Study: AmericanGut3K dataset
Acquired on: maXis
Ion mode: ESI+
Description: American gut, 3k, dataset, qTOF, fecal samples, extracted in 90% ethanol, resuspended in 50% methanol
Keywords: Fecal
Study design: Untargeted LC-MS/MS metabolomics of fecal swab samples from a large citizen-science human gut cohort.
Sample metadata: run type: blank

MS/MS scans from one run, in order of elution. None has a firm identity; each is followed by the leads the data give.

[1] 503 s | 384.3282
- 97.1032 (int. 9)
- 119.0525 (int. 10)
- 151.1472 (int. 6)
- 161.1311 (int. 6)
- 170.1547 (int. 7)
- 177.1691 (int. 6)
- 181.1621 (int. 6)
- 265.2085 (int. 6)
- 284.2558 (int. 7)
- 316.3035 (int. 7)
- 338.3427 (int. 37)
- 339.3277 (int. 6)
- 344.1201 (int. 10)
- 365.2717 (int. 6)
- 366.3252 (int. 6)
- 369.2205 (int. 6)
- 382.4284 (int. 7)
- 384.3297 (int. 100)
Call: Formula: undetermined. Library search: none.

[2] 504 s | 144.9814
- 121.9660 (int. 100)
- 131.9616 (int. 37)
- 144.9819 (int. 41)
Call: Reads as inorganic or metal-containing ion. Estimated probability 0.80.

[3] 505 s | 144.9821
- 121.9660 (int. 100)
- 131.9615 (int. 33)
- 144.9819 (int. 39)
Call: Reads as inorganic or metal-containing ion. Estimated probability 0.80.

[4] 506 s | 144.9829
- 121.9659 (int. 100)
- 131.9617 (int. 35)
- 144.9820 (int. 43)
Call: Ion formula probably C5H2N2NaS+. A better scan would help confirm this. Some main peaks are unassigned, so the spectrum may be mixed.

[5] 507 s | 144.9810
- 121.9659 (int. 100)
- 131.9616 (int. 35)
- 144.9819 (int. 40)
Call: Reads as inorganic or metal-containing ion. Estimated probability 0.80.

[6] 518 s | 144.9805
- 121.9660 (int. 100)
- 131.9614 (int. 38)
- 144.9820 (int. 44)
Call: Reads as inorganic or metal-containing ion. Estimated probability 0.80.

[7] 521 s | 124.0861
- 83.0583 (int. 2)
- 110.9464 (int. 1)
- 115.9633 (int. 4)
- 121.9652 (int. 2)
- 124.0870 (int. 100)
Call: Ion formula probably C6H10N3+. A better scan would help confirm this.

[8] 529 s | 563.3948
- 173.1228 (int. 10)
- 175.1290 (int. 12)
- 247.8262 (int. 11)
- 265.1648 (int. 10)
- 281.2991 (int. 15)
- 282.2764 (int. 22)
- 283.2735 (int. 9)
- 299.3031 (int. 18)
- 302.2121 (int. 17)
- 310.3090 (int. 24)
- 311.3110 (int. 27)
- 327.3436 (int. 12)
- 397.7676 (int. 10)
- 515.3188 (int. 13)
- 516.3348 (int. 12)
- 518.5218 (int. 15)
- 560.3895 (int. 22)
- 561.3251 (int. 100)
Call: Ion formula probably C33H55O7+. A better scan would help confirm this. Some main peaks are unassigned, so the spectrum may be mixed.

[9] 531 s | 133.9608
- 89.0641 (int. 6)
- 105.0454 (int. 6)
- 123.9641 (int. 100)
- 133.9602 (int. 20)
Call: Reads as inorganic or metal-containing ion. A better scan would help confirm this. Estimated probability 0.78.

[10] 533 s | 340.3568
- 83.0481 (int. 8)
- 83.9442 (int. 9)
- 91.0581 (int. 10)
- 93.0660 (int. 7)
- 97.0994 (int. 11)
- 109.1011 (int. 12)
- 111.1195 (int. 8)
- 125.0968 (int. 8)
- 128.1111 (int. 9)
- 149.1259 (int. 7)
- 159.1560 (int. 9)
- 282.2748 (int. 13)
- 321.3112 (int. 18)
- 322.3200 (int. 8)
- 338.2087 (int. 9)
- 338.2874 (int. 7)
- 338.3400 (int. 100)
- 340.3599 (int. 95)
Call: Tentative formulas, best first: C22H46NO+ (28% of fragment height). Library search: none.

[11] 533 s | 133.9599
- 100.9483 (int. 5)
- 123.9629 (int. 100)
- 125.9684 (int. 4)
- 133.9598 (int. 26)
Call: Reads as inorganic or metal-containing ion. Estimated probability 0.80.

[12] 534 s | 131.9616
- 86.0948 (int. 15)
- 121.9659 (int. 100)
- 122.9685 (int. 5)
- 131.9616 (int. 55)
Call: Reads as inorganic or metal-containing ion. Estimated probability 0.80.

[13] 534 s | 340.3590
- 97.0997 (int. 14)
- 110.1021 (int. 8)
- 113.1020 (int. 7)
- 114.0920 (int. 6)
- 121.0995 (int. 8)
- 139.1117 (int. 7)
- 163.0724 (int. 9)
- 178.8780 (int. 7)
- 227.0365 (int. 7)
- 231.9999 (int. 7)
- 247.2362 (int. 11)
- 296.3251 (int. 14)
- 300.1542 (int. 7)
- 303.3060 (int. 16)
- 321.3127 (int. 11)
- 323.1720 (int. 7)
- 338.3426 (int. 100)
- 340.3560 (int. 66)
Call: Ion formula C22H46NO+; adduct and structure open. A better scan would help confirm this.

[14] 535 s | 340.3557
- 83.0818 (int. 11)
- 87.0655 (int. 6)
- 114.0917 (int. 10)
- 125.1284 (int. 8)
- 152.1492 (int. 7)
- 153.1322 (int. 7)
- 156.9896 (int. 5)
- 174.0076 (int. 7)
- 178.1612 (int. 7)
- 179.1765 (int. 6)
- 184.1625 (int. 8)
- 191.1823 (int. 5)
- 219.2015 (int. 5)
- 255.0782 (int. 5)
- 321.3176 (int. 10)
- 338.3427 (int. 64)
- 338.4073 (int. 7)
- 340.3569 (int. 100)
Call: Ion formula probably C22H46NO+. A better scan would help confirm this.

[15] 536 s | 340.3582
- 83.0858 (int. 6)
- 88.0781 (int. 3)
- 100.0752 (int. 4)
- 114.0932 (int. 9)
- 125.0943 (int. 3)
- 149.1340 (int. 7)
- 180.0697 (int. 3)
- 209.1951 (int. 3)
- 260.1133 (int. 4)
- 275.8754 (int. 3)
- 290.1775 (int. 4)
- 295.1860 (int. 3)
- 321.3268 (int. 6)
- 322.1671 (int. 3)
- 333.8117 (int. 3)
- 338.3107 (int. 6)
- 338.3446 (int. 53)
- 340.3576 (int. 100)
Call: Ion formula probably C22H46NO+. A better scan would help confirm this.

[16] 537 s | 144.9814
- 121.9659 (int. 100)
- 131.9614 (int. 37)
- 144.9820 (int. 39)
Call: Reads as inorganic or metal-containing ion. Estimated probability 0.80.

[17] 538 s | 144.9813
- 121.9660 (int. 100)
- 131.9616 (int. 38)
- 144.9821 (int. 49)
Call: Reads as inorganic or metal-containing ion. Estimated probability 0.80.

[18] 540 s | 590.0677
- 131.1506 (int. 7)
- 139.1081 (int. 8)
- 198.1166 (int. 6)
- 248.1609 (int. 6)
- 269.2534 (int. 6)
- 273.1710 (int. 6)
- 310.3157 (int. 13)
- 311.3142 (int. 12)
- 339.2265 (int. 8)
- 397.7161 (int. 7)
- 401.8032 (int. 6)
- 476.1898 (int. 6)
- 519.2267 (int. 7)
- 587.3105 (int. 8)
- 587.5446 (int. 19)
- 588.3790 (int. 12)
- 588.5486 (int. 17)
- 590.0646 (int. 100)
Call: Reads as inorganic or metal-containing ion. A better scan would help confirm this. Estimated probability 0.74.

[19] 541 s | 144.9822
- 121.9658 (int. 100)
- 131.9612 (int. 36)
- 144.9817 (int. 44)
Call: Reads as inorganic or metal-containing ion. Estimated probability 0.80.

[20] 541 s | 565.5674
- 117.0924 (int. 36)
- 146.1088 (int. 11) [C11H14+•]
- 175.1313 (int. 12)
- 204.1583 (int. 9)
- 215.1378 (int. 8)
- 281.2930 (int. 19) [C18H37N2+]
- 282.2785 (int. 98) [C18H36NO+]
- 283.2803 (int. 13)
- 299.3122 (int. 24)
- 308.2376 (int. 8)
- 309.3283 (int. 19)
- 310.3116 (int. 100) [C20H40NO+]
- 311.3137 (int. 48)
- 327.3344 (int. 21) [C20H43N2O+]
- 562.3342 (int. 32)
- 563.3284 (int. 8)
- 563.3929 (int. 15)
- 565.5654 (int. 83) [C36H73N2O2+ (precursor)]
Call: Ion formula probably C36H73N2O2+. Estimated probability 0.60.
Ranked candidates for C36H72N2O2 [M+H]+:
N-[2-(hexadecanoylamino)ethyl]octadecanamide, CCCCCCCCCCCCCCCCCC(=O)NCCNC(=O)CCCCCCCCCCCCCCC, p=0.21
N-[4-(hexadecanoylamino)butyl]hexadecanamide, CCCCCCCCCCCCCCCC(=O)NCCCCNC(=O)CCCCCCCCCCCCCCC, p=0.13
other, p=0.66

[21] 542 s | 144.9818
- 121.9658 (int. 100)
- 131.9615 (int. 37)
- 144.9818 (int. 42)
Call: Reads as inorganic or metal-containing ion. Estimated probability 0.80.

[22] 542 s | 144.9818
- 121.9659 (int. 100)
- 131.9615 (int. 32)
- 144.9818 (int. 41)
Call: Reads as inorganic or metal-containing ion. Estimated probability 0.80.

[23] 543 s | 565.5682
- 108.0896 (int. 4)
- 117.0900 (int. 5) [C6H13O2+]
- 157.1277 (int. 4)
- 166.1342 (int. 4)
- 175.1358 (int. 11) [C12H17N+•]
- 258.2822 (int. 4)
- 281.2979 (int. 18)
- 282.2791 (int. 100) [C18H36NO+]
- 283.2854 (int. 21)
- 299.3062 (int. 28) [C18H39N2O+]
- 309.3261 (int. 14) [C20H41N2+]
- 310.3109 (int. 79) [C20H40NO+]
- 311.3141 (int. 25)
- 327.3354 (int. 25) [C20H43N2O+]
- 349.2637 (int. 5)
- 562.3380 (int. 11)
- 563.3702 (int. 11)
- 565.5646 (int. 73) [C36H73N2O2+ (precursor)]
Call: Likely N-[2-(hexadecanoylamino)ethyl]octadecanamide, CCCCCCCCCCCCCCCCCC(=O)NCCNC(=O)CCCCCCCCCCCCCCC or a close isomer (C36H72N2O2, [M+H]+). Estimated probability 0.71.
Ranked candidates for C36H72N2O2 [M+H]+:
N-[2-(hexadecanoylamino)ethyl]octadecanamide, CCCCCCCCCCCCCCCCCC(=O)NCCNC(=O)CCCCCCCCCCCCCCC, p=0.71
other, p=0.29

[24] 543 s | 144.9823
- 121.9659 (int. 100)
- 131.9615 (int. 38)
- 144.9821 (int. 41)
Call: Reads as inorganic or metal-containing ion. Estimated probability 0.80.

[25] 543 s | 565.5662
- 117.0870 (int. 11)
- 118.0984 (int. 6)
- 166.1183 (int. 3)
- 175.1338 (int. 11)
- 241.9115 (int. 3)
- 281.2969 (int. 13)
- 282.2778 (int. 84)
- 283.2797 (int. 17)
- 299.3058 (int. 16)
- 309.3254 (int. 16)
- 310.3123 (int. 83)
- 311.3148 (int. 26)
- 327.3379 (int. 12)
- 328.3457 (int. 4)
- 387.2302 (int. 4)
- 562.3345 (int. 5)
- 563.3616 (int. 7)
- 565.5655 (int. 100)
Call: Ion formula C36H73N2O2+; adduct and structure open. A better scan would help confirm this.
